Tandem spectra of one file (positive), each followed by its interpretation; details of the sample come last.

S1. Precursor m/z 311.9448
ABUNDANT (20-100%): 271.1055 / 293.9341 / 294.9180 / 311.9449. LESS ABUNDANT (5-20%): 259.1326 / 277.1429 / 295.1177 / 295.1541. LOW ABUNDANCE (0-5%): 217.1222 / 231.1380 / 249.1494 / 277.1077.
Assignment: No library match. Formula: undetermined. Losses from the precursor: NH3 to 294.9180, H2O to 293.9341. RT 4.7 min.

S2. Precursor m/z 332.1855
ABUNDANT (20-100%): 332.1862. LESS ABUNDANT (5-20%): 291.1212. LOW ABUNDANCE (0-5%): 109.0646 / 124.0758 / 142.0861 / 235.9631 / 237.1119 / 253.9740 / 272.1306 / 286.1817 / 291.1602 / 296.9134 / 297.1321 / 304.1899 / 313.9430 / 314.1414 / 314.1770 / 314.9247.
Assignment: Ion formula probably C19H26NO4+. This scan alone may not settle the call. RT 4.7 min.

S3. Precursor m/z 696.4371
ABUNDANT (20-100%): 89.0597 [C4H9O2+ from *CCOCCO] / 133.0859 [C6H13O3+ from *CCOCCOCCO]. LESS ABUNDANT (5-20%): 87.0441 [C4H7O2+] / 177.1122 [C8H17O4+ from *CCOCCOCCOCCO]. LOW ABUNDANCE (0-5%): 131.0702 [C6H11O3+] / 679.4105 [C30H63O16+ (NH3 lost)].
Assignment: Likely HO-PEG15-OH, OCCOCCOCCOCCOCCOCCOCCOCCOCCOCCOCCOCCOCCOCCOCCO (C30H62O16, [M+NH4]+). Likely class: Organooxygen compounds. RT 4.7 min.
Chance of each structure for C30H62O16 [M+NH4]+: HO-PEG15-OH, OCCOCCOCCOCCOCCOCCOCCOCCOCCOCCOCCOCCOCCOCCOCCO: 0.89; other: 0.11

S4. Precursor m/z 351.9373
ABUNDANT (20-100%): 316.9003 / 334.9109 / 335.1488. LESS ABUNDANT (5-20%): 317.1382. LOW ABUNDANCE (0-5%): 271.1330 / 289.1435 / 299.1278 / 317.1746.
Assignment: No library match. Formula candidates: C14H8BrClNO3+, score 0.13. Losses from the precursor: NH3 to 334.9109, H2O + NH3 to 316.9003. RT 4.8 min.

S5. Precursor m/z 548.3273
ABUNDANT (20-100%): 89.0597 [C4H9O2+ from *CCOCCO] / 117.0546 [C5H9O3+] / 133.0859 [C6H13O3+ from *CCOCCOCCO]. LESS ABUNDANT (5-20%): 87.0443 [C4H7O2+] / 161.0809 [C7H13O4+] / 177.1121 [C8H17O4+ from *CCOCCOCCOCCO] / 494.8408. LOW ABUNDANCE (0-5%): 131.0702 [C6H11O3+].
Assignment: Likely COC(=O)COCCOCCOCCOCCOCCOCCOCCOCCOCCOCCO (C23H46O13, [M+NH4]+). Likely class: Carboxylic acids and derivatives. RT 4.8 min.
Chance of each structure for C23H46O13 [M+NH4]+: COC(=O)COCCOCCOCCOCCOCCOCCOCCOCCOCCOCCO: 0.73; O=C(O)CCOCCOCCOCCOCCOCCOCCOCCOCCOCCOCCO: 0.04; other: 0.23

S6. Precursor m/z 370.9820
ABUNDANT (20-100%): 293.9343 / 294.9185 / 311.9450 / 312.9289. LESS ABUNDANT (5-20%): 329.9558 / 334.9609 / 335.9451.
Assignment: Likely inorganic or metal-containing ion. RT 4.8 min.

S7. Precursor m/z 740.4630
ABUNDANT (20-100%): 89.0598 [C4H9O2+ from *CCOCCO] / 133.0859 [C6H13O3+ from *CCOCCOCCO]. LESS ABUNDANT (5-20%): 87.0441 [C4H7O2+] / 131.0703 [C6H11O3+] / 177.1122 [C8H17O4+ from *CCOCCOCCOCCO].
Assignment: Likely HO-PEG16-OH, OCCOCCOCCOCCOCCOCCOCCOCCOCCOCCOCCOCCOCCOCCOCCOCCO (C32H66O17, [M+NH4]+). Likely class: Organooxygen compounds. RT 4.8 min.
Chance of each structure for C32H66O17 [M+NH4]+: HO-PEG16-OH, OCCOCCOCCOCCOCCOCCOCCOCCOCCOCCOCCOCCOCCOCCOCCOCCO: 0.84; other: 0.16

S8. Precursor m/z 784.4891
ABUNDANT (20-100%): 89.0597 [C4H9O2+ from *CCOCCO] / 133.0859 [C6H13O3+ from *CCOCCOCCO]. LESS ABUNDANT (5-20%): 87.0442 [C4H7O2+] / 131.0703 [C6H11O3+] / 177.1120 [C8H17O4+ from *CCOCCOCCOCCO].
Assignment: Likely HO-PEG17-OH, OCCOCCOCCOCCOCCOCCOCCOCCOCCOCCOCCOCCOCCOCCOCCOCCOCCO (C34H70O18, [M+NH4]+). Likely class: Organooxygen compounds. RT 5.0 min.
Chance of each structure for C34H70O18 [M+NH4]+: HO-PEG17-OH, OCCOCCOCCOCCOCCOCCOCCOCCOCCOCCOCCOCCOCCOCCOCCOCCOCCO: 0.87; other: 0.13

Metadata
Source given for the study: environmental samples
Acquired on: Q Exactive
Preparation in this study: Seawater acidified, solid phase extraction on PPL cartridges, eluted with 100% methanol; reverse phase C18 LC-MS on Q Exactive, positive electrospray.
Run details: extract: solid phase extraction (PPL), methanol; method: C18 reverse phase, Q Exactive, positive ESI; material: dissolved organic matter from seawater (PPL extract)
Title: Lab ETNP 2017 and 2018
